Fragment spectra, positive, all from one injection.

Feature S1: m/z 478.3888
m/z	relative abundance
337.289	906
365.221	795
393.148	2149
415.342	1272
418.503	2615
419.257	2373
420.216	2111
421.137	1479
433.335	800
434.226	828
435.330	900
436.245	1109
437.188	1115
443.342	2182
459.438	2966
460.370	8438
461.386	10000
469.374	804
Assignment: Ion formula probably C29H52NO4+. RT 2016 s.

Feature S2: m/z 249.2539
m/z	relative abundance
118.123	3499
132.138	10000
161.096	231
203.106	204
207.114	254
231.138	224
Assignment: Fragments with one fitting formula: 132.138 C7H18NO+, 118.123 C6H16NO+. No formula scored well. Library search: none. RT 2016 s.

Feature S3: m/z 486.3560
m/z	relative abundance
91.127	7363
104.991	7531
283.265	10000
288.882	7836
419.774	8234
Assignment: Ion formula probably C30H48NO4+. A better scan would help confirm this. RT 2018 s.

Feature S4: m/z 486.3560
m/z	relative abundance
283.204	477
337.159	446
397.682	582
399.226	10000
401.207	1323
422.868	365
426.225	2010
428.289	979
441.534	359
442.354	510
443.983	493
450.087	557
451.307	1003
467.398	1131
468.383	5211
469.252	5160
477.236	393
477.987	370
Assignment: Ion formula probably C30H48NO4+. A better scan would help confirm this. Some main peaks are unassigned, so the spectrum may be mixed. RT 2018 s.

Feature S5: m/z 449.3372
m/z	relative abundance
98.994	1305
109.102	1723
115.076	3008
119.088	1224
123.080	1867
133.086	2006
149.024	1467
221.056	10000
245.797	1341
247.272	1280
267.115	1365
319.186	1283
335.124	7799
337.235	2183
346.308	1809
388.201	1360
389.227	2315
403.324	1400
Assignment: Ion formula probably C26H45N2O4+. RT 2022 s.

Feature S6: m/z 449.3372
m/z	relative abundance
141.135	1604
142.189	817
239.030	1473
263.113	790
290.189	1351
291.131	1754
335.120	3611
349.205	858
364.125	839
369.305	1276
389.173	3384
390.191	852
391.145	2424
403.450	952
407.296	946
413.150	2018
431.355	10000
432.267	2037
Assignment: Ion formula probably C26H45N2O4+. A better scan would help confirm this. Some main peaks are unassigned, so the spectrum may be mixed. RT 2022 s.

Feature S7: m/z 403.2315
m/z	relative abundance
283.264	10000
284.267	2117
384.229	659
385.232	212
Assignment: Ion formula probably C20H35O8+. A better scan would help confirm this. Estimated probability 0.85. RT 2023 s.

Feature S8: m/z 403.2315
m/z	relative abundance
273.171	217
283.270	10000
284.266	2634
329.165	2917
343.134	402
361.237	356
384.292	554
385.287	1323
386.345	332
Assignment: Ion formula probably C20H35O8+. A better scan would help confirm this. Some main peaks are unassigned, so the spectrum may be mixed. RT 2023 s.

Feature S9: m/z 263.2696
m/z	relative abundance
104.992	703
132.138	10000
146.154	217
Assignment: Ion formula probably C14H35N2O2+. Estimated probability 0.74. RT 2025 s.
Annotated peaks: 132.138 C7H18NO+

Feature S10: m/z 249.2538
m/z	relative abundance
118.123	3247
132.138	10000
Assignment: Fragments with one fitting formula: 132.138 C7H18NO+, 118.123 C6H16NO+. No formula scored well. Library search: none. RT 2028 s.

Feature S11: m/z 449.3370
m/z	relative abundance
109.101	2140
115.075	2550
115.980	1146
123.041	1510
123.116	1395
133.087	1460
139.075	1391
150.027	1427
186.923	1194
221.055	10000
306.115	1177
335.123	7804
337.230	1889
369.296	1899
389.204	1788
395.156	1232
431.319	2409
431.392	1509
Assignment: Ion formula probably C26H45N2O4+. RT 2033 s.

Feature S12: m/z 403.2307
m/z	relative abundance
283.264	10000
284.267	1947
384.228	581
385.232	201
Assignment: Ion formula probably C20H35O8+. A better scan would help confirm this. Estimated probability 0.72. RT 2036 s.

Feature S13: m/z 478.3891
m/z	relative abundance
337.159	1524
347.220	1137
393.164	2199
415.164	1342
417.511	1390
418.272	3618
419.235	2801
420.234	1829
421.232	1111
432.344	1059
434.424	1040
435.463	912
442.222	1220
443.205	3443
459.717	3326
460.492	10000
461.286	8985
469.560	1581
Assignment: Ion formula probably C29H52NO4+. A better scan would help confirm this. Some main peaks are unassigned, so the spectrum may be mixed. RT 2042 s.

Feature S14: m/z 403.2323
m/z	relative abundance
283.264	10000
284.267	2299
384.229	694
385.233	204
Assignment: Ion formula probably C20H35O8+. Estimated probability 0.78. RT 2044 s.

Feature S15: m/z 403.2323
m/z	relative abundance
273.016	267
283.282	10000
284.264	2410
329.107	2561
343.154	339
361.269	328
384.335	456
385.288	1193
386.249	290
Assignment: Ion formula probably C20H35O8+. A better scan would help confirm this. Some main peaks are unassigned, so the spectrum may be mixed. RT 2044 s.

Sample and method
Species: Homo sapiens
MS platform: LTQ Velos ETD
Clinical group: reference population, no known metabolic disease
Material: blood plasma
Method: LC-MS/MS lipidomics positive mode
Title: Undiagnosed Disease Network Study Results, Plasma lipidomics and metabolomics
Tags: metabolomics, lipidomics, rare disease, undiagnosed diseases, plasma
